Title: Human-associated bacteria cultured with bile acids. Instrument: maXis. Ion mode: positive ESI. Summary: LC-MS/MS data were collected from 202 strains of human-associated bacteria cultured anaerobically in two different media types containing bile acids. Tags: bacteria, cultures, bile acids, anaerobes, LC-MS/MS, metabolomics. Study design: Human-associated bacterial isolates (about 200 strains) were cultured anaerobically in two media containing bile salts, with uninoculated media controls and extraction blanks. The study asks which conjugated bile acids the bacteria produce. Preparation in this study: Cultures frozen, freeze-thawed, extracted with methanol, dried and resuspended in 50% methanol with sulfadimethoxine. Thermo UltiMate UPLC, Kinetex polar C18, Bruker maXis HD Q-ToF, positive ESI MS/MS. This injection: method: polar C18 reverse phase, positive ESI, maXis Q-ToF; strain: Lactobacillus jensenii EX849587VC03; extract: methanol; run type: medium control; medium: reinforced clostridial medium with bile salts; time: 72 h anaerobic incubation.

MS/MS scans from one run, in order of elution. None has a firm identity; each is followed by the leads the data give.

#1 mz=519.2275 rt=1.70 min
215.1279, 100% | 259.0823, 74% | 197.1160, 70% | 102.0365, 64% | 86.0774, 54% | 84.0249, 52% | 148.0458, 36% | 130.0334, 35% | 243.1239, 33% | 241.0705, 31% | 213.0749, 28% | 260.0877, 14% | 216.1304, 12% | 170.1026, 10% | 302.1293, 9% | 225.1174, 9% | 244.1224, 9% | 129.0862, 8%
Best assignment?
Ion C21H35N4O11+, likely [M+H]+ of C21H34N4O11; structure open. This scan alone may not settle the call. (p = 0.76).
Assigned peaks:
- m/z 213.0749 C10H13O5+

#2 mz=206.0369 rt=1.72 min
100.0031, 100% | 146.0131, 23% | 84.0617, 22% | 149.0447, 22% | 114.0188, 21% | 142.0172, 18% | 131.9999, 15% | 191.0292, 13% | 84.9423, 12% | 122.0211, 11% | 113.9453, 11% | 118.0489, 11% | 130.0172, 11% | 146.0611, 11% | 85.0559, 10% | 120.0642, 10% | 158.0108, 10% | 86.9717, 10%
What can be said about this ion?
Unassigned.

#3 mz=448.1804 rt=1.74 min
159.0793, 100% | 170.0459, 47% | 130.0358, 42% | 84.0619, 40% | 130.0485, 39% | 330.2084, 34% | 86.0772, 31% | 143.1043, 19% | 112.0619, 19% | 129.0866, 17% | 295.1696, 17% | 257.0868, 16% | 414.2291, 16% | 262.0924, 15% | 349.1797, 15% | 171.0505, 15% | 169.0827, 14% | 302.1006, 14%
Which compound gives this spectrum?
Tentative composition C20H26N5O7+. This scan alone may not settle the call. (p = 0.64).
Assigned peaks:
- m/z 295.1696 C18H21N3O+•
- m/z 257.0868 C9H13N4O5+
- m/z 169.0827 C4H13N2O5+
- m/z 159.0793 C9H9N3+•
Ranked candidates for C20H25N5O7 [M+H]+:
- NC(=O)CCC(NC(=O)C(CC(=O)O)NC(=O)C(N)Cc1c[nH]c2ccccc12)C(=O)O (0.12)
- NC(=O)CC(NC(=O)C(CCC(=O)O)NC(=O)C(N)Cc1c[nH]c2ccccc12)C(=O)O (0.05)
- NC(=O)CCC(NC(=O)C(Cc1c[nH]c2ccccc12)NC(=O)C(N)CC(=O)O)C(=O)O (0.03)
- not listed (0.80)

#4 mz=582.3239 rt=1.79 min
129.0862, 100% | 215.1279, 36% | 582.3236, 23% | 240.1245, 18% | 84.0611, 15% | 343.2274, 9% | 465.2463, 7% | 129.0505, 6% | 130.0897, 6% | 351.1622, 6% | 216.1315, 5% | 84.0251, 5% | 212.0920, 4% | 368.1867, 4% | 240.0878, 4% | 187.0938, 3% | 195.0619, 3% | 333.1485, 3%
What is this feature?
Tentative composition C26H44N7O8+. This scan alone may not settle the call.

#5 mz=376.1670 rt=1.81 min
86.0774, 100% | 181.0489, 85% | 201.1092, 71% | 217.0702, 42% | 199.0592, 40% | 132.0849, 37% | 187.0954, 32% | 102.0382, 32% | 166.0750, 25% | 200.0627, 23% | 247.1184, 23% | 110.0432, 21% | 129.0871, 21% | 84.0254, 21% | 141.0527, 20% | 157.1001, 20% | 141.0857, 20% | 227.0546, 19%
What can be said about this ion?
Tentative composition C19H23FN3O4+.

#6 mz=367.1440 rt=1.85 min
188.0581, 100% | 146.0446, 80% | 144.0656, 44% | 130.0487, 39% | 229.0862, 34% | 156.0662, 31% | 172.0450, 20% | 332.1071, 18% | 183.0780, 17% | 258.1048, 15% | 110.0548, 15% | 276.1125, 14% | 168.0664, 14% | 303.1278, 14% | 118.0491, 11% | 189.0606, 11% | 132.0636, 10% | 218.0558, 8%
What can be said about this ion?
Formula candidates: C16H23N4O4S+ 0.17. Precursor loses H2O + NH3 to 332.1071, CH2O2 + H2O to 303.1278. Low-mass fragments fit 168.0664 C8H10NO3+, 156.0662 C7H10NO3+, 144.0656 C6H10NO3+, 118.0491 C4H8NO3+.

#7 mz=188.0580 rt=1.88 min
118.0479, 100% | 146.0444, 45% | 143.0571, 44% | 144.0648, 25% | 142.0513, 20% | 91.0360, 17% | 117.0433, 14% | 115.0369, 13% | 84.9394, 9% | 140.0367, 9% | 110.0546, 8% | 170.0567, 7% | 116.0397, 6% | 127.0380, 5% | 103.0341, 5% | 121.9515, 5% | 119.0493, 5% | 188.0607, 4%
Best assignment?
Precursor loses CH2O2 to 142.0513.

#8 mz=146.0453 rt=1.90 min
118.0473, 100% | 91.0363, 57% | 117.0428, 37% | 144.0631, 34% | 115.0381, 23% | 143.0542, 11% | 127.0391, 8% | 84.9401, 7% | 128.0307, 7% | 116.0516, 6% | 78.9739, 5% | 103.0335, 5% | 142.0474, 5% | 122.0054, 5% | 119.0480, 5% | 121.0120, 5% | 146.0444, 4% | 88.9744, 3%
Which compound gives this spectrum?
Low-mass fragments fit 115.0381 C5H7O3+.

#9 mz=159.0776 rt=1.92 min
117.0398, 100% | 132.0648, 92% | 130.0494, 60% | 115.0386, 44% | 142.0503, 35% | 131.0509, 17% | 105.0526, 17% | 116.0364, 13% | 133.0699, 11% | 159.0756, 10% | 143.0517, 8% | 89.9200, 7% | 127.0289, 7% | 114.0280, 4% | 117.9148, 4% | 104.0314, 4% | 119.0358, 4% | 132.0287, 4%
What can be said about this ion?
Precursor loses NH3 to 142.0503. Low-mass fragments fit 142.0503 C6H8NO3+, 132.0648 C5H10NO3+, 130.0494 C5H8NO3+, 115.0386 C5H7O3+.

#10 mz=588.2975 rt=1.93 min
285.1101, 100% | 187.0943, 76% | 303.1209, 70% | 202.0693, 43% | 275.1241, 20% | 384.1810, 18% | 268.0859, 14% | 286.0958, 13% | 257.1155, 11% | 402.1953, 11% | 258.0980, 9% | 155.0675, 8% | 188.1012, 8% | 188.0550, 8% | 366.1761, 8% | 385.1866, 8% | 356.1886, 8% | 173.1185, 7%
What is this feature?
Tentative composition C24H42N7O10+. This scan alone may not settle the call. (p = 0.74).
Assigned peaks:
- m/z 402.1953 C11H28N7O9+
- m/z 356.1886 C10H26N7O7+
- m/z 285.1101 C13H13N6O2+
- m/z 268.0859 C18H10N3+
- m/z 257.1155 C12H13N6O+
- m/z 188.0550 C7H10NO5+

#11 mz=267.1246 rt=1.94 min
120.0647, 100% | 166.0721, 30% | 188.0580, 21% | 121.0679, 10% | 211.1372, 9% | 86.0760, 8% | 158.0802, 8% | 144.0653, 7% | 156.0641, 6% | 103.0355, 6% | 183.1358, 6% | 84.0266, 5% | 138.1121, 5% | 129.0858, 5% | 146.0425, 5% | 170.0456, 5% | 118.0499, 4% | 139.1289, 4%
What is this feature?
Unassigned.

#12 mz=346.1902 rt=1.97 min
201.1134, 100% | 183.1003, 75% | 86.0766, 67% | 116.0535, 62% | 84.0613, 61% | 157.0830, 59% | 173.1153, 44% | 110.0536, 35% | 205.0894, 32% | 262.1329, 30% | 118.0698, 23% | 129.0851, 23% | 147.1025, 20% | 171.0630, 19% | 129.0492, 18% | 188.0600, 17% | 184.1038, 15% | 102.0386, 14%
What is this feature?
Low-mass fragments fit 147.1025 C7H15O3+.

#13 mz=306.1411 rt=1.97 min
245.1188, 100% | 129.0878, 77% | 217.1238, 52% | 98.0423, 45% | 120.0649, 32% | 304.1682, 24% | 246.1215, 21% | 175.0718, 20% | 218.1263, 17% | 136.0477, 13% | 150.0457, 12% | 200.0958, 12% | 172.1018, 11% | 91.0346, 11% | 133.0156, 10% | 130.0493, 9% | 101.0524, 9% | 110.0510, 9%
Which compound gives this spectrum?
Low-mass fragments fit 130.0493 C5H8NO3+, 120.0649 C4H10NO3+.

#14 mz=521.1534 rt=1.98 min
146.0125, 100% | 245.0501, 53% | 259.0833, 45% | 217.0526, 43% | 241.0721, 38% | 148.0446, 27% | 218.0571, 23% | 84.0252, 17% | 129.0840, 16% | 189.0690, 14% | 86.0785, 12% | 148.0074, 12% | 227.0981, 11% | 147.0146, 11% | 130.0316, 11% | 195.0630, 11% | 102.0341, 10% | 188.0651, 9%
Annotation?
Low-mass fragments fit 102.0341 C7H4N+.

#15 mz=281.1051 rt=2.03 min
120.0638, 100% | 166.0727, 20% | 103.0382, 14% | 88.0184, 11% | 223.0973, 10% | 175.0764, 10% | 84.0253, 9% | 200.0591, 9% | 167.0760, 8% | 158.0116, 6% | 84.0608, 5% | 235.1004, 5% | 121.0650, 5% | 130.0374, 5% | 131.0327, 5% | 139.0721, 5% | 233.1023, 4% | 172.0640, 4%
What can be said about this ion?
Reads as magnesium adduct ion (MgC11H19N3O2S+). (p = 0.56)

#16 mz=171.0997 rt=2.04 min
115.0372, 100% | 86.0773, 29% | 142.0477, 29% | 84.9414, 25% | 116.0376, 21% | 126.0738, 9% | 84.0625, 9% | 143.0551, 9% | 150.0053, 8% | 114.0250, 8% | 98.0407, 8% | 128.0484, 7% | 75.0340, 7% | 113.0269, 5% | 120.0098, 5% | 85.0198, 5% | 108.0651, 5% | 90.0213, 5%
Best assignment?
Tentative composition C7H16NaO3+. This scan alone may not settle the call.

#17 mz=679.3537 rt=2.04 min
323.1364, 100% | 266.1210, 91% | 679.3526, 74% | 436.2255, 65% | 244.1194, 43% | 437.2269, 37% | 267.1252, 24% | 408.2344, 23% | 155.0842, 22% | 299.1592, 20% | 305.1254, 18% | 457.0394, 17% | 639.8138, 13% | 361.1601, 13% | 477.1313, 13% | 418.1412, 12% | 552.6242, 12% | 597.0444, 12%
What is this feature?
Tentative composition C29H47N10O9+. This scan alone may not settle the call. (p = 0.73).
Assigned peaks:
- m/z 679.3526 C29H47N10O9+ precursor
- m/z 418.1412 C12H20N9O8+
Ranked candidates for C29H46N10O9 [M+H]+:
- CC(C)CC(NC(=O)CNC(=O)C(CCC(N)=O)NC(=O)C(N)Cc1cnc[nH]1)C(=O)N1CCCC1C(=O)NC(CCC(N)=O)C(=O)O (0.25)
- CC(NC(=O)C(NC(=O)C(Cc1cnc[nH]1)NC(=O)C(N)CCC(N)=O)C(C)C)C(=O)N1CCCC1C(=O)NC(CCC(N)=O)C(=O)O (in silico) (0.04)
- not listed (0.71)

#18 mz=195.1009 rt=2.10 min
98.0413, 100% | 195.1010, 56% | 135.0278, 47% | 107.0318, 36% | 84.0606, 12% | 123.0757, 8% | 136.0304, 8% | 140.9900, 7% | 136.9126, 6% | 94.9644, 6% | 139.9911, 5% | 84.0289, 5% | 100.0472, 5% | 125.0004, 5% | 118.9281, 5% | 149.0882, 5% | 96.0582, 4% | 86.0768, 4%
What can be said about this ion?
Tentative composition C11H15O3+. This scan alone may not settle the call. Some main peaks are unassigned, so the spectrum may be mixed.

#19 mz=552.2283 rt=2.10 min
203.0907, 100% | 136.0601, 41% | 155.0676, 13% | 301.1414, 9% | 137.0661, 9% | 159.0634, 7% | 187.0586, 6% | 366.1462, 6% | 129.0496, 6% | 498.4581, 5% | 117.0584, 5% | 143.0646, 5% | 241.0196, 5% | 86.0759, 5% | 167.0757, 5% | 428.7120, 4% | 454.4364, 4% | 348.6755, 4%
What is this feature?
Ion C24H34N5O10+, likely [M+H]+ of C24H33N5O10; structure open. This scan alone may not settle the call. (p = 0.89).
Assigned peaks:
- m/z 203.0907 C9H15O5+
- m/z 136.0601 C4H10NO4+
Ranked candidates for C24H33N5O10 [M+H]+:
- CC(NC(=O)C(N)CC(=O)O)C(=O)NC(Cc1ccc(O)cc1)C(=O)N1CCCC1C(=O)NC(CO)C(=O)O (0.44)
- not listed (0.56)

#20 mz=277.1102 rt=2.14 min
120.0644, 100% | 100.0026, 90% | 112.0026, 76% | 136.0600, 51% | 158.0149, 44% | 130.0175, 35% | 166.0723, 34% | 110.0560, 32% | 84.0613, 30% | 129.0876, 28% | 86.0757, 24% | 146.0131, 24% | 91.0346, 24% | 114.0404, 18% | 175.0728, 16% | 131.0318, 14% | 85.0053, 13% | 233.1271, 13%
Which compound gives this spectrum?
No confident match or formula.

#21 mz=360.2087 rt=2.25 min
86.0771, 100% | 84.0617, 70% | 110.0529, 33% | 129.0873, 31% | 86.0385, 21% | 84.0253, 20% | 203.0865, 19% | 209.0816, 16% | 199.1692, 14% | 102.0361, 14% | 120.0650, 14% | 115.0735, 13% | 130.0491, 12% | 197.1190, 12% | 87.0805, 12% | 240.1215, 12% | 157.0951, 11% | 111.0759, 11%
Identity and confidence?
Low-mass fragments fit 130.0491 C5H8NO3+, 120.0650 C4H10NO3+.

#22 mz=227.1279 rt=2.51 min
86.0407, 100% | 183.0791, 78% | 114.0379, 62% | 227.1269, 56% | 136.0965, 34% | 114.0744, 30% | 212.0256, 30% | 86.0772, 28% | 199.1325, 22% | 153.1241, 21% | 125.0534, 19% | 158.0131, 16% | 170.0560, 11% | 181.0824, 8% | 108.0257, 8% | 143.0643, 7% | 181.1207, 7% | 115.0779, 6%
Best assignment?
Tentative composition C12H19O4+. The call may need more than this one scan. Some main peaks are unassigned, so the spectrum may be mixed.

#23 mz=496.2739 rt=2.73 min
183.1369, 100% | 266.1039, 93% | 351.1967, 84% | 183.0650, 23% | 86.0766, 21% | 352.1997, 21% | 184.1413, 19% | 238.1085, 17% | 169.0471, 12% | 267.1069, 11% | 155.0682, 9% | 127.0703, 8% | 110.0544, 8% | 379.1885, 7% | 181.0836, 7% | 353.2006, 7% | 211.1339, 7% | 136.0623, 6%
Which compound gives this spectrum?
Tentative composition C23H38N5O7+. This scan alone may not settle the call. (p = 0.58).
Assigned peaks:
- m/z 266.1039 C14H12N5O+
- m/z 211.1339 C12H19O3+
- m/z 183.0650 C9H11O4+
- m/z 169.0471 C6H7N3O3+•
- m/z 136.0623 C5H6N5+

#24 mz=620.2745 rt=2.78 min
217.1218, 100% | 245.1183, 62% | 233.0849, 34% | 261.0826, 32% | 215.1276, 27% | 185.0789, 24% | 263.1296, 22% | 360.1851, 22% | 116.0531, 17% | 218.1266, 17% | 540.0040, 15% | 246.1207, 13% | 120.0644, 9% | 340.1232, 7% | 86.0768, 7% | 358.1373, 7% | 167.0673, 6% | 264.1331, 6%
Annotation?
Ion C29H42N5O8S+, likely [M+H]+ of C29H41N5O8S; structure open. Likely class: Polypeptides. This scan alone may not settle the call. (p = 0.87).
Assigned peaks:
- m/z 261.0826 C8H13N4O6+
- m/z 245.1183 C15H17O3+
- m/z 217.1218 C14H17O2+
- m/z 215.1276 C11H19O4+
- m/z 185.0789 C7H11N3O3+•
- m/z 116.0531 C5H10NS+
Ranked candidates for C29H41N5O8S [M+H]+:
- CSCCC(NC(=O)C(N)CCC(=O)O)C(=O)N1CCCC1C(=O)NC(Cc1ccccc1)C(=O)N1CCCC1C(=O)O (in silico) (0.10)
- not listed (0.90)

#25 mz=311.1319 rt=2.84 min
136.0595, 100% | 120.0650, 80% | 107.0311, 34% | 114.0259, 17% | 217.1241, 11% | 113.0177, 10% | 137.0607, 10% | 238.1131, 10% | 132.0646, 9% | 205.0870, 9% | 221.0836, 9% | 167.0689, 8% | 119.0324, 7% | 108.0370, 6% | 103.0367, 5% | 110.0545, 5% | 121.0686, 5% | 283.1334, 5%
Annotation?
Low-mass fragments fit 132.0646 C5H10NO3+, 120.0650 C4H10NO3+.
